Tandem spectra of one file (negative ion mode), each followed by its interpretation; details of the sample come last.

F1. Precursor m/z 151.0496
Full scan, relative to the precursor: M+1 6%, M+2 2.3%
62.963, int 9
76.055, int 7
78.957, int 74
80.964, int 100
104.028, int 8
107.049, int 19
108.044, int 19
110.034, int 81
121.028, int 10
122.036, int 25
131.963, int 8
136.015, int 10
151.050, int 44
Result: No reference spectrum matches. No confident formula. Neutral losses: HNCO to 108.044. Fragments with one fitting formula: 122.036 C5H4N3O-. RT 3.1 min. CE 35.

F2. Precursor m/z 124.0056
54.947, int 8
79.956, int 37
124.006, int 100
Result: Reads as inorganic or metal-containing ion. A better scan would help confirm this. RT 8.5 min. CE 35.

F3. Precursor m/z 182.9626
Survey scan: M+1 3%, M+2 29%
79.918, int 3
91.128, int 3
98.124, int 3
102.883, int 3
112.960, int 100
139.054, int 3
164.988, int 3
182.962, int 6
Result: Reads as inorganic or metal-containing ion. RT 8.0 min. CE 35.

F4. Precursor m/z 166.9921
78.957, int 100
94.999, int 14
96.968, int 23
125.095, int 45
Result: Reads as inorganic or metal-containing ion. RT 9.3 min. CE 35.

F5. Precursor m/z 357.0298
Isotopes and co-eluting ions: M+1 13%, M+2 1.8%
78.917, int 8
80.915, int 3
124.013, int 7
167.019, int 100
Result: Ion formula C10H6N8NaO6-; adduct and structure open. This ion alone may not settle the call. RT 6.6 min. CE 35.

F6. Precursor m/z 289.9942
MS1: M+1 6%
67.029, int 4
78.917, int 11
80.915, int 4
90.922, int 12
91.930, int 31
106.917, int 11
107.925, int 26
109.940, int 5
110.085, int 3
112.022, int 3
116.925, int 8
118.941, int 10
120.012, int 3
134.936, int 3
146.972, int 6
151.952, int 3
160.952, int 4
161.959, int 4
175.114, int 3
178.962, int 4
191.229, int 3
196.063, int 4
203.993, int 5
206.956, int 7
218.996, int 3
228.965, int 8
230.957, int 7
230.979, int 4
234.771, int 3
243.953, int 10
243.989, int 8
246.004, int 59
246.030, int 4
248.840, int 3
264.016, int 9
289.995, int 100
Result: Reads as inorganic or metal-containing ion. RT 6.6 min. CE 35.

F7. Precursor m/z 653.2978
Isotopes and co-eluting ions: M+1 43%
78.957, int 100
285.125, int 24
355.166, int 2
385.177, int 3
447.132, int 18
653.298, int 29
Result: Best ion formula, uncertain: C33H51O9P2-. Some main peaks are unassigned, so the spectrum may be mixed. RT 1.6 min. CE 35.

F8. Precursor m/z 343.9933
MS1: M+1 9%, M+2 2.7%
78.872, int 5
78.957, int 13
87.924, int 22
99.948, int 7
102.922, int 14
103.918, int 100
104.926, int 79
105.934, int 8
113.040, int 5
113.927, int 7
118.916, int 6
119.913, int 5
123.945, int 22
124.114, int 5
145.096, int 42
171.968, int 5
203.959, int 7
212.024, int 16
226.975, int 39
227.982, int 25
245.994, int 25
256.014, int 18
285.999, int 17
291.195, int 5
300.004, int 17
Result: Reads as inorganic or metal-containing ion. RT 12.2 min. CE 40.

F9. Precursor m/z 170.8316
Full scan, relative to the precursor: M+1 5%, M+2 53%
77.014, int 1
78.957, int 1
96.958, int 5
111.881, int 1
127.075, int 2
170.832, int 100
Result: Reads as inorganic or metal-containing ion. RT 7.0 min. CE 35.

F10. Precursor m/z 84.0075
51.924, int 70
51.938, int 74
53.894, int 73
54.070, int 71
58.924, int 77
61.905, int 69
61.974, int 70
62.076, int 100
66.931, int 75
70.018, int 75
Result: Reads as inorganic or metal-containing ion. RT 0.4 min. CE 35.

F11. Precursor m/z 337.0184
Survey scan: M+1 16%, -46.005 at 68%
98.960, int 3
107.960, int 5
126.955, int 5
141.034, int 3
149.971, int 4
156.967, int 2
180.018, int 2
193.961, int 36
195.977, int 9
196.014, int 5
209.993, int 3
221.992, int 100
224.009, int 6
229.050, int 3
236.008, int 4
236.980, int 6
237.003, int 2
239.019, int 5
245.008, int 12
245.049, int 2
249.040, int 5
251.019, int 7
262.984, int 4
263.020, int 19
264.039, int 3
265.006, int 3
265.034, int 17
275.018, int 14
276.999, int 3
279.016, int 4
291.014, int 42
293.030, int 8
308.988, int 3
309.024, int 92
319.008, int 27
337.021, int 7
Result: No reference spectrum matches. Formula candidates: C8H10N4O9P- (score 0.61, explains 94%). If C8H10N4O9P-: fragments: 319.008 C8H8N4O8P-, 309.024 C7H10N4O8P-, 293.030 C7H10N4O7P-, 291.014 C7H8N4O7P-, 275.018 C7H8N4O6P-, 265.034 C6H10N4O6P-, 262.984 C5H4N4O7P-, 251.019 C5H8N4O6P-, 249.040 C6H10N4O5P-, 239.019 C4H8N4O6P-, 236.980 C6H6O8P-, 236.008 C5H7N3O6P-, 224.009 C4H7N3O6P-, 221.992 C4H5N3O6P-, 196.014 C3H7N3O5P-. Neutral losses: H2O to 319.008, CO to 309.024, CH2O2 to 291.014, C2H2O3 to 263.020. RT 8.9 min. CE 35.

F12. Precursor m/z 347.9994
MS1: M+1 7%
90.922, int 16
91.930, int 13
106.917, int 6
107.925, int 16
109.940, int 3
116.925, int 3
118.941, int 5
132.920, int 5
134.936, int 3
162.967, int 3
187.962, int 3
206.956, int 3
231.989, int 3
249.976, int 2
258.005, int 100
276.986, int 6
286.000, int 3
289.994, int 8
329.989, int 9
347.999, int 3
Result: Reads as inorganic or metal-containing ion. RT 8.1 min. CE 35.

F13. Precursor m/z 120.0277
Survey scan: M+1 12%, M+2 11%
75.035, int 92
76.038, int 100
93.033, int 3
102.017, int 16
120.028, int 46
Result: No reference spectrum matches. No confident formula. Neutral losses: H2O to 102.017, CO2 to 76.038. RT 8.7 min. CE 35.

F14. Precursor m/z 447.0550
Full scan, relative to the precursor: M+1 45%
88.095, int 4
109.997, int 4
185.971, int 10
203.035, int 5 (C11H7O4-)
214.002, int 24
255.029, int 6
267.030, int 7
283.024, int 29
285.039, int 10
301.035, int 93 (C15H9O7- (loss of C5H6O5))
310.986, int 4
311.019, int 97
329.029, int 100 (C16H9O8- (loss of C4H6O4))
Result: Best ion formula, uncertain: C20H15O12-. RT 8.7 min. CE 35.

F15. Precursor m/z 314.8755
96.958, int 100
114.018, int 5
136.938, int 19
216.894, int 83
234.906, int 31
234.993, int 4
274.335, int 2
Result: Reads as inorganic or metal-containing ion. The spectrum may be mixed. RT 10.7 min. CE 35.

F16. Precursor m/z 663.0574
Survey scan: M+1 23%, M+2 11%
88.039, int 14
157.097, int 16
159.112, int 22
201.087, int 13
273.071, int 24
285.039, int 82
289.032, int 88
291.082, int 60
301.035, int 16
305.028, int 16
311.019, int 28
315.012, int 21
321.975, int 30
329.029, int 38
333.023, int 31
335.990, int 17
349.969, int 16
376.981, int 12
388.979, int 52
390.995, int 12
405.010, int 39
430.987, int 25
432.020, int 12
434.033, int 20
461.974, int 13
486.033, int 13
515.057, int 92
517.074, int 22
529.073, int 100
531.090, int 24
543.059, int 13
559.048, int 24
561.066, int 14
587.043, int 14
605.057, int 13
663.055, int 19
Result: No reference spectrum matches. Formula candidates: C24H24O20P- (score 0.44, explains 96%). RT 7.9 min. CE 35.

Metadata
Sample origin: Mus musculus
Acquired on: Thermo Q Exactive Orbitrap
This injection: material: maternal serum; genotype: wild type dam; treatment: 13C-glucose infusion of dam for 3 hours; health: normal pregnancy (euglycemic); time: embryonic day 15
Data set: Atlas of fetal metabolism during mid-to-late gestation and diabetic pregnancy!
